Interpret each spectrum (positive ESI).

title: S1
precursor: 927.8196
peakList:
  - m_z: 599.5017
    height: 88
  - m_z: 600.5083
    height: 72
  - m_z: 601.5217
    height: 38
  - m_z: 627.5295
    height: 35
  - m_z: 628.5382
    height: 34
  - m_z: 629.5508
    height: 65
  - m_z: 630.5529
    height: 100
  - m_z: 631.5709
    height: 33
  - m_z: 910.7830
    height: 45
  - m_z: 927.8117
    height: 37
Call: Ion formula C59H108NO6+; adduct and structure open. Likely class: Glycerolipids. What was isolated is the M+1 isotope of that ion. Estimated probability 0.98. RT 12.2 min.

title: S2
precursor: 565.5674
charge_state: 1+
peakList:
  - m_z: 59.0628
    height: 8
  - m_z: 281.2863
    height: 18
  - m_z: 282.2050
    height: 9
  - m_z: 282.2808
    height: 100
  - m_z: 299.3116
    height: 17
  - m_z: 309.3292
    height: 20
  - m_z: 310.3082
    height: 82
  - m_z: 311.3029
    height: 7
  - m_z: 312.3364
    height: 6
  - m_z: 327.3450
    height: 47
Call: Best ion formula, uncertain: C36H73N2O2+. RT 12.2 min.

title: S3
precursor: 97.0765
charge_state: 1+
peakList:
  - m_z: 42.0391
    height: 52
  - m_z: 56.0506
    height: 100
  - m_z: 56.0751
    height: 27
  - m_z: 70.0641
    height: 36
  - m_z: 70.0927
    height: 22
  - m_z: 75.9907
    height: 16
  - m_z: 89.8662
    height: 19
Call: Ion formula C5H9N2+; adduct and structure open. This scan alone may not settle the call. RT 12.2 min.

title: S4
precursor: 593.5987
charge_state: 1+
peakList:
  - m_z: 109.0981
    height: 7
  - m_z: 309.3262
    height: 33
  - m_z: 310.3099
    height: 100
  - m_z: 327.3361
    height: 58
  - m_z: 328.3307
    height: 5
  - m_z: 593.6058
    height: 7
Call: Tentatively CCCCCCCCCCCCCCCCCC(=O)NCCNC(=O)CCCCCCCCCCCCCCCCC or a related isomer (C38H76N2O2, [M+H]+). Likely class: Fatty Acyls. Estimated probability 0.52. RT 12.2 min.
Ranked candidates for C38H76N2O2 [M+H]+: CCCCCCCCCCCCCCCCCC(=O)NCCNC(=O)CCCCCCCCCCCCCCCCC 0.42; none of these 0.58
Peak formulas, by exact mass: 327.3361 C20H43N2O+; 310.3099 C20H40NO+; 309.3262 C20H41N2+

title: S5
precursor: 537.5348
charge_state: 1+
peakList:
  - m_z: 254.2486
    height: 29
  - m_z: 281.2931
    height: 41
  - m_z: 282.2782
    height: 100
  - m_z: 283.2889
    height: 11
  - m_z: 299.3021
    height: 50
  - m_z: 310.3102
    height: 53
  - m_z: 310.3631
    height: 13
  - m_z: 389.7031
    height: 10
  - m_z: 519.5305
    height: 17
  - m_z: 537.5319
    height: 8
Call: Best ion formula, uncertain: C34H69N2O2+. This scan alone may not settle the call. RT 12.3 min.

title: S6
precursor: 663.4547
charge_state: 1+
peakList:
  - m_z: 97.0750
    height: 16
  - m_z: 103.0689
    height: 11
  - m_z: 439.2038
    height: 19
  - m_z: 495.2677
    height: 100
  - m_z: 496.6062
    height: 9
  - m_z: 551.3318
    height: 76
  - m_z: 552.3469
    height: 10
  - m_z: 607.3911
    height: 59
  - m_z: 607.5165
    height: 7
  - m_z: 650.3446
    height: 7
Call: Ion formula C42H64O4P+; adduct and structure open. This scan alone may not settle the call. RT 12.3 min.

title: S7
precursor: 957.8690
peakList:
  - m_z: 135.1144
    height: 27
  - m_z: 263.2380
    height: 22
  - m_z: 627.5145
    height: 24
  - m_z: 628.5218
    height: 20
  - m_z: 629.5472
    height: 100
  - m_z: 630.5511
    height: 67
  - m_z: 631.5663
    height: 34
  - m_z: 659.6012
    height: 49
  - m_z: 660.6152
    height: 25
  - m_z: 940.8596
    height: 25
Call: Best ion formula, uncertain: C61H114NO6+. What was isolated is the M+1 isotope of that ion. RT 12.3 min.

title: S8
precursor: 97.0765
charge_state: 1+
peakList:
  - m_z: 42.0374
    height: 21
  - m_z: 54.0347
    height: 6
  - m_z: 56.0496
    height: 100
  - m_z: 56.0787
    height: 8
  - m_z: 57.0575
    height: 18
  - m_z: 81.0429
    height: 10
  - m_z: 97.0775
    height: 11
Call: Ion formula C5H9N2+; adduct and structure open. Likely class: Azoles. This scan alone may not settle the call. Estimated probability 0.98. RT 12.3 min.
Peak formulas, by exact mass: 56.0496 C3H6N+ (loss of C2H3N); 54.0347 C3H4N+ (loss of C2H5N)

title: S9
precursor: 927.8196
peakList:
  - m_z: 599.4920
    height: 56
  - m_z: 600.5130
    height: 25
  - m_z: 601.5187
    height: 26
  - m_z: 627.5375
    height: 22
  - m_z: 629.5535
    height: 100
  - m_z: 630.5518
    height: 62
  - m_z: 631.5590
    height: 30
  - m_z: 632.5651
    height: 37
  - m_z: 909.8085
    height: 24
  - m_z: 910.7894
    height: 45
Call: Best ion formula, uncertain: C59H108NO6+. What was isolated is the M+1 isotope of that ion. RT 12.3 min.

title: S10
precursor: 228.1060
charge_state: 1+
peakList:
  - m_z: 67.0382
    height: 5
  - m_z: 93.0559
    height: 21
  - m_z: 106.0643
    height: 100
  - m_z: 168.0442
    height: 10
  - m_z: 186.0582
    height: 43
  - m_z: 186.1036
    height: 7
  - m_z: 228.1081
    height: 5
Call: Best ion formula, uncertain: C11H18NO2S+. The call may need more than this one scan. Estimated probability 0.79. RT 12.4 min.
Peak formulas, by exact mass: 186.0582 C8H12NO2S+ (loss of C3H6); 106.0643 C7H8N+

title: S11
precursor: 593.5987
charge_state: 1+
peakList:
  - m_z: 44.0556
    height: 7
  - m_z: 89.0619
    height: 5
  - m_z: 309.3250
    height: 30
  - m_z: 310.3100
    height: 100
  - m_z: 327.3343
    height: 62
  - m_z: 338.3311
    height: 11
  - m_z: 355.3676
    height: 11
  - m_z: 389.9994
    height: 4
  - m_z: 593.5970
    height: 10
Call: Ion C38H77N2O2+, likely [M+H]+ of C38H76N2O2; structure open. This scan alone may not settle the call. Estimated probability 0.74. RT 12.4 min.
Ranked candidates for C38H76N2O2 [M+H]+: CCCCCCCCCCCCCCCCCC(=O)NCCNC(=O)CCCCCCCCCCCCCCCCC 0.35; CC(C)CCCCCCCCCCCCCCC(=O)NCCNC(=O)CCCCCCCCCCCCCCC(C)C 0.10; none of these 0.55
Peak formulas, by exact mass: 593.5970 C38H77N2O2+ precursor; 355.3676 C22H47N2O+; 310.3100 C20H40NO+; 309.3250 C20H41N2+

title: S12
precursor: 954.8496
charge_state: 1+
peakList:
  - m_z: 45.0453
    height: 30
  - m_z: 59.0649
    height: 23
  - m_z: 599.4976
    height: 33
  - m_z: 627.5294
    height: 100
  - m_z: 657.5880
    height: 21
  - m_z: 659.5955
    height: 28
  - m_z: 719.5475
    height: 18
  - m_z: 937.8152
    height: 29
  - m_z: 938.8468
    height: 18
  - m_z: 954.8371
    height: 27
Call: Ion formula C61H112NO6+; adduct and structure open. RT 12.4 min.

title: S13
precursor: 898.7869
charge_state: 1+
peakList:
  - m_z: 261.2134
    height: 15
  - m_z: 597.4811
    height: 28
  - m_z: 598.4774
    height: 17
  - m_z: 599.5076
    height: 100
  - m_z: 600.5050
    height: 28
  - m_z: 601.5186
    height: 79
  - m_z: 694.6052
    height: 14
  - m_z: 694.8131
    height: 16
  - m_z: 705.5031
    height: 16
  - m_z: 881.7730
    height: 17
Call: Ion formula C57H104NO6+; adduct and structure open. RT 12.4 min.

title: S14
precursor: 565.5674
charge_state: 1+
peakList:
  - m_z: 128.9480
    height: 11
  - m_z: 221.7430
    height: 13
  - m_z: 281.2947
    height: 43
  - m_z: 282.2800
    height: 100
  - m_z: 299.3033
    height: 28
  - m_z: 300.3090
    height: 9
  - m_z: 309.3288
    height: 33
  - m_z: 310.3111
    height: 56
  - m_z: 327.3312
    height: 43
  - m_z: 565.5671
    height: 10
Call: Best ion formula, uncertain: C36H73N2O2+. The call may need more than this one scan. RT 12.5 min.

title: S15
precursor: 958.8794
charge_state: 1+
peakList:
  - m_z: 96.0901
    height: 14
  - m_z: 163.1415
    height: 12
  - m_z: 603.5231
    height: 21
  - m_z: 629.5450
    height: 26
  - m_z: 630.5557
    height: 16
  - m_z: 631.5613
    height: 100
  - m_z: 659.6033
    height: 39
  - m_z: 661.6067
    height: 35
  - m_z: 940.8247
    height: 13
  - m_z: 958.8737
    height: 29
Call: Ion formula C61H116NO6+; adduct and structure open. RT 12.5 min.

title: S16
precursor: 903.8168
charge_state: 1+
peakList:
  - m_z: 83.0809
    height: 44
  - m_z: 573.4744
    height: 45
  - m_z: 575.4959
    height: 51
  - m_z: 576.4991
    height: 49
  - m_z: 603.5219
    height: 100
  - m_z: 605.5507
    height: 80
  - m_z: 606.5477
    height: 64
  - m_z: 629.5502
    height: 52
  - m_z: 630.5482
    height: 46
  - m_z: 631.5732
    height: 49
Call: Best ion formula, uncertain: C57H108NO6+. What was isolated is the M+1 isotope of that ion. Estimated probability 0.79. RT 12.6 min.

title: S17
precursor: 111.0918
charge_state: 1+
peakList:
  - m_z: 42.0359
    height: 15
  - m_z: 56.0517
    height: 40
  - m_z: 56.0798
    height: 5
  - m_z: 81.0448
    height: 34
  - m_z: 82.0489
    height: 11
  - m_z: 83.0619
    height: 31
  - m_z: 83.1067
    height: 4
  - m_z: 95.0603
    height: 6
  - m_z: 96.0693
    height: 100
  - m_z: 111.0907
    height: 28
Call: Ion formula C6H11N2+; adduct and structure open. RT 12.6 min.

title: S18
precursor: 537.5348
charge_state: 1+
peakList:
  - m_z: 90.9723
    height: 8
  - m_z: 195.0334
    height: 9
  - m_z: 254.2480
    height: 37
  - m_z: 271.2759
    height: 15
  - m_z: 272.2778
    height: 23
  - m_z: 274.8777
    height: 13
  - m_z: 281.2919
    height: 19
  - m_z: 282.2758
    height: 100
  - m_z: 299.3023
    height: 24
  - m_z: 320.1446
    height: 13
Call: Best ion formula, uncertain: C34H69N2O2+. This scan alone may not settle the call. Some main peaks are unassigned, so the spectrum may be mixed. RT 12.6 min.

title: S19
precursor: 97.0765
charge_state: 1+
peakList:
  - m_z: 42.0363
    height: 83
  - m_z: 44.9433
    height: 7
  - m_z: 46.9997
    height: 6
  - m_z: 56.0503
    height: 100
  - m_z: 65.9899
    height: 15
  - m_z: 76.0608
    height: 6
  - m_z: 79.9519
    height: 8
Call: Best ion formula, uncertain: C5H9N2+. Estimated probability 0.68. RT 12.6 min.
Peak formulas, by exact mass: 56.0503 C3H6N+ (loss of C2H3N)

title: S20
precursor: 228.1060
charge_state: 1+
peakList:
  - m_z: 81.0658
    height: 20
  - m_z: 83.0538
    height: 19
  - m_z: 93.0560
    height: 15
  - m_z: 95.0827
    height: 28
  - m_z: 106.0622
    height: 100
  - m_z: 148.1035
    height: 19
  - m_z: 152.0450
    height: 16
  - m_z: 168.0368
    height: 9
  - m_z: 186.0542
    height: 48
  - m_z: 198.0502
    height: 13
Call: Best ion formula, uncertain: C11H18NO2S+. This scan alone may not settle the call. Some main peaks are unassigned, so the spectrum may be mixed. RT 12.7 min.

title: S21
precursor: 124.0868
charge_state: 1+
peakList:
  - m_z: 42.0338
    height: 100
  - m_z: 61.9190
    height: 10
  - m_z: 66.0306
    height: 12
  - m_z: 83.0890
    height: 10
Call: Ion C6H10N3+, likely [M+H]+ of C6H9N3; structure open. Estimated probability 0.77. RT 12.7 min.
Ranked candidates for C6H9N3 [M+H]+: 2-amino-4,6-dimethylpyrimidine, Cc1cc(C)nc(N)n1 0.33; 2,5-dimethylpyrimidin-4-amine, Cc1ncc(C)c(N)n1 0.09; none of these 0.58
Peak formulas, by exact mass: 42.0338 C2H4N+ (loss of C4H6N2)

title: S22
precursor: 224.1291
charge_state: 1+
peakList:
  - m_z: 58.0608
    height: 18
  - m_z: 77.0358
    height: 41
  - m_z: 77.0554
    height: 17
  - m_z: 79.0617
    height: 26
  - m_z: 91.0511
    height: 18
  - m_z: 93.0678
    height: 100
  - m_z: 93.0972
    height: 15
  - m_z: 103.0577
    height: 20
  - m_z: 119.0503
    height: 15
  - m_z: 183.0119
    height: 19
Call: Best ion formula, uncertain: C12H18NO3+. Some main peaks are unassigned, so the spectrum may be mixed. RT 12.7 min.

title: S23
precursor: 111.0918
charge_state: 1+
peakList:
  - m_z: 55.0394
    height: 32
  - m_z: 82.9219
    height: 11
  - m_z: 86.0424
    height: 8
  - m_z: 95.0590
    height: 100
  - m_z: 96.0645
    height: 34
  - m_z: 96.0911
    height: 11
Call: Ion formula C6H11N2+; adduct and structure open. RT 12.7 min.

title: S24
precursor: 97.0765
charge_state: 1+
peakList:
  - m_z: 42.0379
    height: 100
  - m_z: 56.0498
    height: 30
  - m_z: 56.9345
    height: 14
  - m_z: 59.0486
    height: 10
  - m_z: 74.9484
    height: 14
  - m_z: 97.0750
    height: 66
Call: Best ion formula, uncertain: C5H9N2+. Some main peaks are unassigned, so the spectrum may be mixed. RT 12.8 min.

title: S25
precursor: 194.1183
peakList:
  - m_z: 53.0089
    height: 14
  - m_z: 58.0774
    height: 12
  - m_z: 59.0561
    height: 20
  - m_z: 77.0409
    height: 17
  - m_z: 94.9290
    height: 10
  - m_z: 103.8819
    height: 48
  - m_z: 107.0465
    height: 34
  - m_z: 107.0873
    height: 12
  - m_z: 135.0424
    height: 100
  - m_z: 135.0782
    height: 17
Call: Ion formula C11H16NO2+; adduct and structure open. Some main peaks are unassigned, so the spectrum may be mixed. RT 12.8 min.

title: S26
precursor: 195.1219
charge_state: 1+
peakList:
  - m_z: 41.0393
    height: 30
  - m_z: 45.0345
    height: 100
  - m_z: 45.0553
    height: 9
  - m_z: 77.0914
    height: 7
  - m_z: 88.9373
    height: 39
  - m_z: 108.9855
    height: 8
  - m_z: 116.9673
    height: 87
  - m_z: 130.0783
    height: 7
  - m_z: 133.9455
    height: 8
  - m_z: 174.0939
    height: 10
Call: Best ion formula, uncertain: C11H16NO2+. What was isolated is the M+1 isotope of that ion. RT 12.8 min.

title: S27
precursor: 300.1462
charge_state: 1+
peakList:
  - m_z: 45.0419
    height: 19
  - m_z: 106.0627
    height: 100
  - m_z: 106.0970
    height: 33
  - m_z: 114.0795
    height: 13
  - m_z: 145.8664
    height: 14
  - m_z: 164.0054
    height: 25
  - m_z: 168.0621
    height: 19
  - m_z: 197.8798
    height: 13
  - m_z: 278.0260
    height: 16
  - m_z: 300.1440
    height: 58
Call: Low-mass fragments fit 106.0970 C3H12N3O+. No confident formula. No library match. RT 12.8 min.

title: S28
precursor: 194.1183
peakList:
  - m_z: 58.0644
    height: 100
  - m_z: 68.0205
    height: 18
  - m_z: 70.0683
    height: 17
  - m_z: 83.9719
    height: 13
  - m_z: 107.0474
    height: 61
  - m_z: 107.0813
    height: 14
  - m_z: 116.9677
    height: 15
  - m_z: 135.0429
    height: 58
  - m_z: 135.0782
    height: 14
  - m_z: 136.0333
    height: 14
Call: Ion C11H16NO2+, likely [M+H]+ of C11H15NO2; structure open. Some main peaks are unassigned, so the spectrum may be mixed. RT 12.9 min.

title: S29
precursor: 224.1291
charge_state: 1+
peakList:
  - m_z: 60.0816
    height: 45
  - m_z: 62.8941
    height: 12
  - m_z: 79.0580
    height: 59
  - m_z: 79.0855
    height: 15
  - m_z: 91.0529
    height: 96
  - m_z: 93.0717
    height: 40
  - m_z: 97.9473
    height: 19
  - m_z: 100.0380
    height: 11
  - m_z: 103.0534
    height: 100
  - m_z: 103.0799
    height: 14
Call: Best ion formula, uncertain: C12H18NO3+. This scan alone may not settle the call. RT 13.0 min.

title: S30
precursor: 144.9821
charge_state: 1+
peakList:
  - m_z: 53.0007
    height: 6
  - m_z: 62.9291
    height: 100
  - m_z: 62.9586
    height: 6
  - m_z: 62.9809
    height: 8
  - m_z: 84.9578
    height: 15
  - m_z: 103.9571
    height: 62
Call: Likely inorganic or metal-containing ion. Estimated probability 0.80. RT 13.1 min.

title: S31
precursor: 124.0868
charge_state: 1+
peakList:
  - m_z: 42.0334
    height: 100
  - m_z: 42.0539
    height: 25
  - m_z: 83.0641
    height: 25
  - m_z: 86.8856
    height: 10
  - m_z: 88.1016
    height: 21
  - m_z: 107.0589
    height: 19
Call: Losses from the precursor: NH3 to 107.0589. Low-mass fragments fit 42.0334 C2H4N+. Candidate ion formulas, none certain: C6H10N3+ (31% of fragment height). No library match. RT 13.1 min.

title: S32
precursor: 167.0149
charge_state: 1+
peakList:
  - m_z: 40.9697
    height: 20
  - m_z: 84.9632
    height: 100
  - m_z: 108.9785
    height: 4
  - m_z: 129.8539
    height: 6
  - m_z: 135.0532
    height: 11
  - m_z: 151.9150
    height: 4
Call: Likely inorganic or metal-containing ion. This scan alone may not settle the call. Estimated probability 0.78. RT 13.1 min.

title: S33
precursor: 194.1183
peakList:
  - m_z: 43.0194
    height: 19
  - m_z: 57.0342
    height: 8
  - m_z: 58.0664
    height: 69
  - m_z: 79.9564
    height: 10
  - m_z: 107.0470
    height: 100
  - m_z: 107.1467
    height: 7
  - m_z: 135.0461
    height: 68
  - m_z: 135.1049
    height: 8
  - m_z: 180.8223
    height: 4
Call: Best ion formula, uncertain: C11H16NO2+. This scan alone may not settle the call. Some main peaks are unassigned, so the spectrum may be mixed. RT 13.2 min.

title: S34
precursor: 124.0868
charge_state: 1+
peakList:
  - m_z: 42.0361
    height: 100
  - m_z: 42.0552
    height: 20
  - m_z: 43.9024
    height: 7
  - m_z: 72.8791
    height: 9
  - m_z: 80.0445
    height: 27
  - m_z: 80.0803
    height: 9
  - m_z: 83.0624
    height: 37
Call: Ion formula C6H10N3+; adduct and structure open. This scan alone may not settle the call. Some main peaks are unassigned, so the spectrum may be mixed. RT 13.3 min.

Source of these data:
Species: Arabidopsis thaliana
This injection: genotype: transgenic line 133 (introduced gene); method: Q-TOF positive MS/MS
Dataset: Metabolomics Workbench ST000320 - GNPS - Single treatment gene impact on Arabidopsis metabolites
Keywords: Metabolomics Workbench, ST000320, Metabolomics
Repository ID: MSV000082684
